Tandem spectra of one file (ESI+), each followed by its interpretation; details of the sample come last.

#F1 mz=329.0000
96.9950	74 CH5O3S+
98.9839	999 C2H4KO2+
133.0855	24
134.0893	25
149.0623	54 C6H13O2S+
151.0720	80
174.9913	159
176.9882	70 C6H6KN2S+
268.9773	185
269.9773	74
294.9929	29
310.0392	190
311.0417	61
328.9973	53
Interpretation: Ion formula probably C10H14KN2O4S2+. Retention time: 4.3 min.
Possible structures for C10H14N2O4S2 [M+K]+ (probability): sultiame, NS(=O)(=O)c1ccc(N2CCCCS2(=O)=O)cc1 0.42; something else 0.58

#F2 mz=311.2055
101.0595	46 C5H9O2+
103.0750	206 C5H11O2+
133.0854	999 C6H13O3+
147.1010	290 C7H15O3+
151.0956	50 C6H15O4+
177.1114	90 C8H17O4+
191.1270	75 C9H19O4+
195.1221	53 C8H19O5+
209.1377	39
253.1648	29
Interpretation: C14H31O7+; most likely C14H30O7 as [M+H]+. No structure assigned. Retention time: 4.3 min.
Possible structures for C14H30O7 [M+H]+ (probability): COCCOCCOCCOCCOCCOCCOC 0.24; OCCCOCCOCCOCCOCCOCCCO 0.06; CC(O)COC(C)COCCOCCOCCOCCO (in silico) 0.03; CC(O)COCCOCCOCCOCCOCC(C)O (in silico) 0.03; something else 0.64

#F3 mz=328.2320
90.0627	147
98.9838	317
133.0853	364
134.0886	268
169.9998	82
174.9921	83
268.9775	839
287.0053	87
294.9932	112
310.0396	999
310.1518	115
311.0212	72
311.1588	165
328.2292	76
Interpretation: Ion formula probably C14H34NO7+. This ion alone may not settle the call. Retention time: 4.3 min.

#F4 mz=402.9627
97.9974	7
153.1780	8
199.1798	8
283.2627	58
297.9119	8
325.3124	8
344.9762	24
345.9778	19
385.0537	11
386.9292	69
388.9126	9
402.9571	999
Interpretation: Reads as inorganic or metal-containing ion. This scan alone may not settle the call. Retention time: 4.4 min.

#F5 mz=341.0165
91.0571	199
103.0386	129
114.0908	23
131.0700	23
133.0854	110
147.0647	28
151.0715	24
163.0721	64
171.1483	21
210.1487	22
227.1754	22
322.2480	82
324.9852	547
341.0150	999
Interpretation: Low-mass fragments fit 147.0647 C6H11O4+, 133.0854 C6H13O3+, 103.0386 C4H7O3+. Commonly read as 133.0854 (polyethylene glycol unit), though other structures fit. Retention time: 4.4 min.

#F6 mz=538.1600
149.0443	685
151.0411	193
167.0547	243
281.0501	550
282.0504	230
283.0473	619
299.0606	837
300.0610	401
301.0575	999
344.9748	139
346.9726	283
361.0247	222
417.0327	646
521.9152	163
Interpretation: Low-mass fragments fit 149.0443 C5H9O5+. Retention time: 4.8 min.

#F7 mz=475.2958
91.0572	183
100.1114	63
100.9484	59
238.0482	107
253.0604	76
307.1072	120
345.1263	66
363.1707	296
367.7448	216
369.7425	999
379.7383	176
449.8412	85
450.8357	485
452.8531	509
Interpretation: Low-mass fragments fit 100.1114 C6H14N+. Retention time: 5.1 min.

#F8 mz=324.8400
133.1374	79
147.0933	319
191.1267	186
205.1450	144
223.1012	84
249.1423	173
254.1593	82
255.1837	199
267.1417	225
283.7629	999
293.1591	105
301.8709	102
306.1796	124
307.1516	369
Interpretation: Reads as inorganic or metal-containing ion. This scan alone may not settle the call. Retention time: 5.1 min.

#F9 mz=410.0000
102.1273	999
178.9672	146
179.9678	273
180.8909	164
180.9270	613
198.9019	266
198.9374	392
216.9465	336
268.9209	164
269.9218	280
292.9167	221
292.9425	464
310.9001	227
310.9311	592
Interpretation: Reads as inorganic or metal-containing ion. Retention time: 5.2 min.

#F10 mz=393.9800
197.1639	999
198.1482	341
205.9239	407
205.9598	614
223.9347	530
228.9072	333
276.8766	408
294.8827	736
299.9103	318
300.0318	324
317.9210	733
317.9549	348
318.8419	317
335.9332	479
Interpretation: Reads as inorganic or metal-containing ion. Retention time: 5.2 min.

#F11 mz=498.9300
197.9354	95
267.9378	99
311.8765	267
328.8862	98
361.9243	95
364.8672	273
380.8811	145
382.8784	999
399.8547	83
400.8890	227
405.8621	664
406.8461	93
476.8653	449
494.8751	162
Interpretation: Reads as inorganic or metal-containing ion. Retention time: 5.2 min.

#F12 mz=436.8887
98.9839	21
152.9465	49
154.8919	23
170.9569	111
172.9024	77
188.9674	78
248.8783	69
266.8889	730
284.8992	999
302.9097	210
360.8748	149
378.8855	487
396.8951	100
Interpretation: Reads as inorganic or metal-containing ion. Retention time: 5.3 min.

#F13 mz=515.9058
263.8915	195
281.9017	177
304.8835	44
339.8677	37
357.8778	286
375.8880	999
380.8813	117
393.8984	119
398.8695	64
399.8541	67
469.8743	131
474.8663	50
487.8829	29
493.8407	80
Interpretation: Reads as inorganic or metal-containing ion. Retention time: 5.3 min.

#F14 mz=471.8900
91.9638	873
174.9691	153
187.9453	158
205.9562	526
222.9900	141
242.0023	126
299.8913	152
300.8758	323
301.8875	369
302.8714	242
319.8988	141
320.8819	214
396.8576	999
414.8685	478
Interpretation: Reads as inorganic or metal-containing ion. Retention time: 5.4 min.

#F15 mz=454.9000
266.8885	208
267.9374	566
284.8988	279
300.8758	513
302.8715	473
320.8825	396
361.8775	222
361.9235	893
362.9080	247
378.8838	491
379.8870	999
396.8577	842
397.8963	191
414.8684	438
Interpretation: Reads as inorganic or metal-containing ion. Retention time: 5.4 min.

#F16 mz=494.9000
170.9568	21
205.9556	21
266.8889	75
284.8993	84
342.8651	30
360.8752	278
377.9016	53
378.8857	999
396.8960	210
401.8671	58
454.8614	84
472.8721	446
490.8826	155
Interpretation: Reads as inorganic or metal-containing ion. Retention time: 5.5 min.

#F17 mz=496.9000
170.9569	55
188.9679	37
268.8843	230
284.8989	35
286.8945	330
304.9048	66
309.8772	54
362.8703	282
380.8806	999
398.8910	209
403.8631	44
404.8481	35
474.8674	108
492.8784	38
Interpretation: Reads as inorganic or metal-containing ion. Retention time: 5.5 min.

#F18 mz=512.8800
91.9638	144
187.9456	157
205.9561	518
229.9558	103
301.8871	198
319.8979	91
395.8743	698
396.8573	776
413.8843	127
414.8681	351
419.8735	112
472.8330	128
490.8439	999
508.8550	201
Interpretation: Reads as inorganic or metal-containing ion. Retention time: 5.6 min.

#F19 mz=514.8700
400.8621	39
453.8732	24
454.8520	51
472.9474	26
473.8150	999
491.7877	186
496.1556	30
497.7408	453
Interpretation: Reads as inorganic or metal-containing ion. Retention time: 5.7 min.

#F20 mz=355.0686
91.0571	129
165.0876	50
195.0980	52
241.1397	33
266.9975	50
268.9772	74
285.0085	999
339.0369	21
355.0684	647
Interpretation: Reads as siloxane background ion. Retention time: 5.8 min.

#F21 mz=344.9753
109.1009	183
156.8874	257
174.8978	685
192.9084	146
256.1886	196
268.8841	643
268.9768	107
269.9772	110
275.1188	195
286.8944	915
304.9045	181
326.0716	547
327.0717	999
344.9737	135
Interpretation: Low-mass fragments fit 109.1009 C8H13+. Retention time: 6.1 min.

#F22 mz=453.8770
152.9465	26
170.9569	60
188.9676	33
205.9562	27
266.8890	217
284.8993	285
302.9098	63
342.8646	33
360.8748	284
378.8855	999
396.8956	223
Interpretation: Reads as inorganic or metal-containing ion. Retention time: 6.1 min.

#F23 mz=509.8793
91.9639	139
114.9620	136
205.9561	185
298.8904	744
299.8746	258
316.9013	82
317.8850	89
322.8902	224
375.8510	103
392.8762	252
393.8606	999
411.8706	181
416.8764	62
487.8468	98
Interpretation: Reads as inorganic or metal-containing ion. Retention time: 6.1 min.

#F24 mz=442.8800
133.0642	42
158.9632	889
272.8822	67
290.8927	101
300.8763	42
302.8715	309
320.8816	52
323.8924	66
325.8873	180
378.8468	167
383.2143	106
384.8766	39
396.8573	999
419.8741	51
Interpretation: Reads as inorganic or metal-containing ion. Retention time: 6.1 min.

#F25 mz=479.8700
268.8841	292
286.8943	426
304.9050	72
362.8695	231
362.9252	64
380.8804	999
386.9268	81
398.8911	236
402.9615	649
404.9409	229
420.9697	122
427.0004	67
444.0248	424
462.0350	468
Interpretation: Reads as inorganic or metal-containing ion. Retention time: 6.2 min.

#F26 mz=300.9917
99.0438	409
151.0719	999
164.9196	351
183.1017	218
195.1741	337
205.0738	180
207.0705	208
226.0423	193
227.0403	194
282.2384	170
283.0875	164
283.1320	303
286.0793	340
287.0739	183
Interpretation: Low-mass fragments fit 99.0438 C5H7O2+. Retention time: 6.3 min.

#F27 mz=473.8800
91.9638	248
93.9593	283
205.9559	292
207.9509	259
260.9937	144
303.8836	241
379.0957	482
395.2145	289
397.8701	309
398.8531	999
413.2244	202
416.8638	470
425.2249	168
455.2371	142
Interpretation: Reads as inorganic or metal-containing ion. Retention time: 6.3 min.

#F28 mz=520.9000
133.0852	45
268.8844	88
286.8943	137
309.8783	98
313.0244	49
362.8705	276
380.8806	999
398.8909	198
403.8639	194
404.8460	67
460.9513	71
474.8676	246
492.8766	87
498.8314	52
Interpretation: Reads as inorganic or metal-containing ion. Retention time: 6.5 min.

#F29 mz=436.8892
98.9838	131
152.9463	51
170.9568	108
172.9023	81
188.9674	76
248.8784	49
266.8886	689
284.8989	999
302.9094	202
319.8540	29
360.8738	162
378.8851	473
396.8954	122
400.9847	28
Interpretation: Reads as inorganic or metal-containing ion. Retention time: 6.5 min.

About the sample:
Organism or sample type: Homo sapiens
Mass spectrometer: LTQ Orbitrap Velos
Preparation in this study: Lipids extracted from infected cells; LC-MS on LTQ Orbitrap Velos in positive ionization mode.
Treatment: mock infection
Strain: 2B4
Time: 12 h post-infection
Material: cells
Dose: MOI 5
Method: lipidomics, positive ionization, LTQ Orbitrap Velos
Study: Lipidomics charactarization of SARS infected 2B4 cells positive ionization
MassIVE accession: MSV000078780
